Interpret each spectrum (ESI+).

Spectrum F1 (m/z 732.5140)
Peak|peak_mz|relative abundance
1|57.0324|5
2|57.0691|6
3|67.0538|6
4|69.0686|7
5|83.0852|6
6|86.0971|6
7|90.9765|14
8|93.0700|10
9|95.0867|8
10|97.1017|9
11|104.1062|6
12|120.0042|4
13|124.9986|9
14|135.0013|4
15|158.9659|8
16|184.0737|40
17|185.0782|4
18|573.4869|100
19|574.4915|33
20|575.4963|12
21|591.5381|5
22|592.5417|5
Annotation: Small ions: 97.1017 C7H13+, 93.0700 C7H9+, 86.0971 C5H12N+, 83.0852 C6H11+, 67.0538 C5H7+. Formula: undetermined. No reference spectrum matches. Elutes at 19.6 min.

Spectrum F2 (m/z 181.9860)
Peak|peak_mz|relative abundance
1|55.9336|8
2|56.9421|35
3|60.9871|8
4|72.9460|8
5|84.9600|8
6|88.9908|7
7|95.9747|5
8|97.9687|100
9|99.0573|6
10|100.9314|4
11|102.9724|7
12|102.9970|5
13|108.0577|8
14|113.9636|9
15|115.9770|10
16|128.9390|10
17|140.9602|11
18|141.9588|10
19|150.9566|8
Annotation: Reads as inorganic or metal-containing ion. (p = 0.80). Elutes at 28.7 min.

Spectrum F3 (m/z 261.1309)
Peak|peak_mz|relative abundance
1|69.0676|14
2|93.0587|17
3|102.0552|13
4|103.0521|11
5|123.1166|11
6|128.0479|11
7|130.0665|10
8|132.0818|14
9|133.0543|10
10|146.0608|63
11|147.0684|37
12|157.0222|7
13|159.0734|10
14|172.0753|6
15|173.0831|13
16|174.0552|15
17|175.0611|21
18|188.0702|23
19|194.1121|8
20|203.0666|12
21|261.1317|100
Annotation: Small ions: 123.1166 C9H15+, 102.0552 C4H8NO2+. Formula: undetermined. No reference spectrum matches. Elutes at 23.3 min.

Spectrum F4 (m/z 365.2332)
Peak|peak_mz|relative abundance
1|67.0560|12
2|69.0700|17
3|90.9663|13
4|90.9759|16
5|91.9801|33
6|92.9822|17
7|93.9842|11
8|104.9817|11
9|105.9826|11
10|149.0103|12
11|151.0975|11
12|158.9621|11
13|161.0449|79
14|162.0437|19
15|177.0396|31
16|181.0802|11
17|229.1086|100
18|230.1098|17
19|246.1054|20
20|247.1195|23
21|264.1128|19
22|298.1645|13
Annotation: Small ions: 161.0449 C6H9O5+, 69.0700 C5H9+. Formula: undetermined. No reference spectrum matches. Elutes at 19.9 min.

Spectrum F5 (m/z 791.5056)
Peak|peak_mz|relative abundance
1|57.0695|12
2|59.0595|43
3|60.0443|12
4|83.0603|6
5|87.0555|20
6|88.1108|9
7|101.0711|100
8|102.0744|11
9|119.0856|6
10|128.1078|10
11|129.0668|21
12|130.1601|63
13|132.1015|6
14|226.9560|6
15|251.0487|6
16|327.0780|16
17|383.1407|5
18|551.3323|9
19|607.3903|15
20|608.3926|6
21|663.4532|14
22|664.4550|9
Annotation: Small ions: 128.1078 C7H14NO+, 119.0856 C9H11+, 101.0711 C4H9N2O+, 87.0555 C3H7N2O+, 83.0603 C4H7N2+, 60.0443 C2H6NO+, 57.0695 C4H9+. Formula: undetermined. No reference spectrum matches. Elutes at 25.1 min.

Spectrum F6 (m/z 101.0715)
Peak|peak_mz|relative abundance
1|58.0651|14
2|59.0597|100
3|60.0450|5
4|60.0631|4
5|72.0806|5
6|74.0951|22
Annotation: Mass differences fit HNCO to 58.0651. Small ions: 58.0651 C3H8N+. Formula: undetermined. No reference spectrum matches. Elutes at 24.5 min.

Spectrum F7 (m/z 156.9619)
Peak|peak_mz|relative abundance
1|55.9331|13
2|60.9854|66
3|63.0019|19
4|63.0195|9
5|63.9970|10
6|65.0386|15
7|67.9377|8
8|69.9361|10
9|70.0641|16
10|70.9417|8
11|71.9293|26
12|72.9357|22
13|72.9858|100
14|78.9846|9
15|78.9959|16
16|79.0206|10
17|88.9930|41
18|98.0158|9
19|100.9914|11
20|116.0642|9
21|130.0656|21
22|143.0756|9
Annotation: Formula: undetermined. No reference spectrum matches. Elutes at 28.3 min.

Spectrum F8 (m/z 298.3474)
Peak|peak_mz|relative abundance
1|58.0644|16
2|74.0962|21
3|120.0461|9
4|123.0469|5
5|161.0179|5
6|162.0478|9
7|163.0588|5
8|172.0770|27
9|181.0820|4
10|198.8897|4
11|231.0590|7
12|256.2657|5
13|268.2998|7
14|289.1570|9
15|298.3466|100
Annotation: Composition C20H44N+; not identified further. Elutes at 24.9 min.

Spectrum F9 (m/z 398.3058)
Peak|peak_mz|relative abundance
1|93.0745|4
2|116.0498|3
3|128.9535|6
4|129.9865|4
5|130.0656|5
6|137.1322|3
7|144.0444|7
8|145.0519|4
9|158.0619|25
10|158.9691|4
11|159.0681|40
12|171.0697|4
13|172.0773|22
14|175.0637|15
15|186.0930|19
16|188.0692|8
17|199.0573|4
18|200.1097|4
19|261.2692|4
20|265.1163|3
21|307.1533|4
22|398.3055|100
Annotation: Best ion formula, uncertain: C26H40NO2+. Elutes at 20.3 min.

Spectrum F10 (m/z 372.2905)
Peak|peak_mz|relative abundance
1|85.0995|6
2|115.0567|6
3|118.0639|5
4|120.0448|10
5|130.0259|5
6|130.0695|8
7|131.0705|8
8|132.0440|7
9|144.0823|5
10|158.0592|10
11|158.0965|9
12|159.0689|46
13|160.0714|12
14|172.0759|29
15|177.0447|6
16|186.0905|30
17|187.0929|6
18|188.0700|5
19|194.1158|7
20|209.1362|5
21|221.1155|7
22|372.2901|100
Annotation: Best ion formula, uncertain: C24H38NO2+. Elutes at 20.1 min.

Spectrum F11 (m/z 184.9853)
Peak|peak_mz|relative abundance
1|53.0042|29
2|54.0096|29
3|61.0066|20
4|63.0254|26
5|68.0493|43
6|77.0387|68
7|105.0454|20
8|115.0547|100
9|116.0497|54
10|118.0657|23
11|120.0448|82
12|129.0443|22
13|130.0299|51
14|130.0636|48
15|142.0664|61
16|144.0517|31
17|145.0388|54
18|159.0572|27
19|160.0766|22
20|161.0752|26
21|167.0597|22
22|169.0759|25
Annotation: Formula: undetermined. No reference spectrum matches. Elutes at 20.9 min.

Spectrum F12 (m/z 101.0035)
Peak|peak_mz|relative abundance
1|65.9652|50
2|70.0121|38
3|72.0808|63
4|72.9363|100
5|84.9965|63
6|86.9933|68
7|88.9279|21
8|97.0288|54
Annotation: Best ion formula, uncertain: C2H6NaOS+. Another ion of the same compound would help confirm this. Some main peaks are unassigned, so the spectrum may be mixed. Elutes at 28.6 min.

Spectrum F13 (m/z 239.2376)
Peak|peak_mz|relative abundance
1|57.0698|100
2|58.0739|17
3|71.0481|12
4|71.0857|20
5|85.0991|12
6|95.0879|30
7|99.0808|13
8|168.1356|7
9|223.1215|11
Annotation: Likely formula C16H32O2 ([M+H-H2O]+, ion C16H31O+). Class: Fatty Acyls. This scan alone may not settle the call. (p = 0.92). Elutes at 20.0 min.
Peak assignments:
- 57.0698 C4H9+
- 71.0857 C5H11+
- 99.0808 C6H11O+

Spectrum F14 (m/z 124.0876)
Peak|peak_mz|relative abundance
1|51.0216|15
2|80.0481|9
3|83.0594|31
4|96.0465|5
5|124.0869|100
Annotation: Best ion formula, uncertain: C6H10N3+. This scan alone may not settle the call. Elutes at 20.2 min.

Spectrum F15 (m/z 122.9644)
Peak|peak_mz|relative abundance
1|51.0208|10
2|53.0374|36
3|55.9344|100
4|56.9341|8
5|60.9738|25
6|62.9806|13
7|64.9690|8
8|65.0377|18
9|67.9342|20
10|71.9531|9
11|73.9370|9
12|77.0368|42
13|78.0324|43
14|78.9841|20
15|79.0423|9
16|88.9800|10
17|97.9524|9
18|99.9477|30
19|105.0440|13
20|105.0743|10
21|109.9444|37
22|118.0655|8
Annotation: Reads as inorganic or metal-containing ion. (p = 0.80). Elutes at 27.9 min.

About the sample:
Organism: Pseudomonas aeruginosa
MS platform: timsTOF Pro
Study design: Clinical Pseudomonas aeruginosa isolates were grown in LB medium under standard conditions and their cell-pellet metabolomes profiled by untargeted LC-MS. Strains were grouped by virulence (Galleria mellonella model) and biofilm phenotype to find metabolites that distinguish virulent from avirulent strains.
Strain: isolate MHH16563
Time: grown to OD600 about 2
Method: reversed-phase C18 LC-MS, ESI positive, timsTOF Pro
Extract: methanol
Material: bacterial cell pellet
Medium: LB medium
Title: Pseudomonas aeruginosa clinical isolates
